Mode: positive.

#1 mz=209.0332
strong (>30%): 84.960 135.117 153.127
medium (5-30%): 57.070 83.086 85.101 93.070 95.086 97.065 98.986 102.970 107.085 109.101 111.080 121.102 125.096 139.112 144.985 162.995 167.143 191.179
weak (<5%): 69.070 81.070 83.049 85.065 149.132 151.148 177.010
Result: No confident formula. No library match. Eluted at 802 s.

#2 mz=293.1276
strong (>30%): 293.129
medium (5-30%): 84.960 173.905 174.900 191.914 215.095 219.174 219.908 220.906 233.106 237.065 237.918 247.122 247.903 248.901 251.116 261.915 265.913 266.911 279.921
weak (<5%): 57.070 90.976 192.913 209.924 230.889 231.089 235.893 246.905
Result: Ion formula probably C14H23NaO3P+. This ion alone may not settle the call. Eluted at 802 s.

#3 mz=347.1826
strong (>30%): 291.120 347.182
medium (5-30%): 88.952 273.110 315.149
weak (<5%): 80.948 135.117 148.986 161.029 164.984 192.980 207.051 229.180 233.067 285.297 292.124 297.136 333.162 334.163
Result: Ion C18H28NaO5+, likely [M+Na]+ of C18H28O5; structure open. Eluted at 802 s.
Peak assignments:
347.182 C18H28NaO5+ precursor
291.120 C14H20NaO5+ (C4H8 lost)
273.110 C14H18NaO4+ (C4H10O lost)
229.180 C13H25O3+
135.117 C10H15+

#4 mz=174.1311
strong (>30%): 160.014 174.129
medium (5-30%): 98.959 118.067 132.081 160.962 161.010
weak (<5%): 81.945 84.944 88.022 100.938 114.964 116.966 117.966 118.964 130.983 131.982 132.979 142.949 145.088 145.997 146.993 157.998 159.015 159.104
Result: Losses from the precursor: C4H8 to 118.067. No confident formula. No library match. Eluted at 803 s.

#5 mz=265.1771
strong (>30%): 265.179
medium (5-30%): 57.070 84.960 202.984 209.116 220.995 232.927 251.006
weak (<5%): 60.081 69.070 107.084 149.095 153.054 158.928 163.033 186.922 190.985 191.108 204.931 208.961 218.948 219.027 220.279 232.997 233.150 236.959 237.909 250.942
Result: Losses from the precursor: CH4O to 233.150. No confident formula. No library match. Eluted at 804 s.

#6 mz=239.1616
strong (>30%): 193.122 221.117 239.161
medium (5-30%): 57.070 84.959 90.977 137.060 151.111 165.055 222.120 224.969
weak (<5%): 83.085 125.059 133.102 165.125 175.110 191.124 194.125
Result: No confident formula. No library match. Eluted at 804 s.

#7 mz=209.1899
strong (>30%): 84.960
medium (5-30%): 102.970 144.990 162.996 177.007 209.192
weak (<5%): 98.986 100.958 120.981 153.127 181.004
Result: Ion formula C14H25O+; adduct and structure open. A better scan would help confirm this. Much of the strong signal is not assigned to this ion. Eluted at 805 s.

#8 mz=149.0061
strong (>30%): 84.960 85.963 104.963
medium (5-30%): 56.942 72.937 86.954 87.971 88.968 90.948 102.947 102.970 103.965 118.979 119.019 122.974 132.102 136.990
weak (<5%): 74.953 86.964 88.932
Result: Likely inorganic or metal-containing ion. Eluted at 805 s.

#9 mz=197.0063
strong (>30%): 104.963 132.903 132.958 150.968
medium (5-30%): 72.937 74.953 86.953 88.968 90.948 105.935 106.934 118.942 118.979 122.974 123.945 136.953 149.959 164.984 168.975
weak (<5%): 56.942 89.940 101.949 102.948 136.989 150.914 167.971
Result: Likely inorganic or metal-containing ion. Eluted at 806 s.

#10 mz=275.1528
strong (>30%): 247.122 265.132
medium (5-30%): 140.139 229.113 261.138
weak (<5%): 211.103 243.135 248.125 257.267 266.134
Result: Likely metal adduct ion. A better scan would help confirm this. Eluted at 806 s.

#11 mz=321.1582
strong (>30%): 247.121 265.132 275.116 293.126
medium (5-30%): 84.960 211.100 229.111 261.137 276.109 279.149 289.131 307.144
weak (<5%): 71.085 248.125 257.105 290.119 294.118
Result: Losses from the precursor: C2H4 to 293.126, C2H6O to 275.116, C2H4O2 to 261.137. No confident formula. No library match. Eluted at 807 s.

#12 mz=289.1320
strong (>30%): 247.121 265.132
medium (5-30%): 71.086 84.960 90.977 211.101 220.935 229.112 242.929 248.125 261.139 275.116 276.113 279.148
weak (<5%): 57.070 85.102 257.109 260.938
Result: Losses from the precursor: C2H2O to 247.121. No confident formula. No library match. Eluted at 807 s.

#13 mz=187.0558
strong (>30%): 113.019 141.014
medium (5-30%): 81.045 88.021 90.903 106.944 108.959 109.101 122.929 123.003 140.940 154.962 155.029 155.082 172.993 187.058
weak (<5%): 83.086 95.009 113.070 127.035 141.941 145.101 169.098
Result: Losses from the precursor: CH4O to 155.029, C2H6O to 141.014. No confident formula. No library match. Eluted at 807 s.

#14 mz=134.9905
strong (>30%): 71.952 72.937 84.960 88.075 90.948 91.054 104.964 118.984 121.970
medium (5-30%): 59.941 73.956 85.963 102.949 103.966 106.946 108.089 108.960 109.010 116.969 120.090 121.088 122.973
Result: Likely inorganic or metal-containing ion. Eluted at 807 s.

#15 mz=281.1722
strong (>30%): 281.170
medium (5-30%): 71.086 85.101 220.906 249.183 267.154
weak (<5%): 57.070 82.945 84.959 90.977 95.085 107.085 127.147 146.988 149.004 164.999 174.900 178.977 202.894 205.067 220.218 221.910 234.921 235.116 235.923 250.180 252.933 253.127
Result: No confident formula. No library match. Eluted at 808 s.

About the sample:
Sample origin: Mus musculus
MS platform: Q Exactive HF
Run details: material: pancreatic islets
Dataset: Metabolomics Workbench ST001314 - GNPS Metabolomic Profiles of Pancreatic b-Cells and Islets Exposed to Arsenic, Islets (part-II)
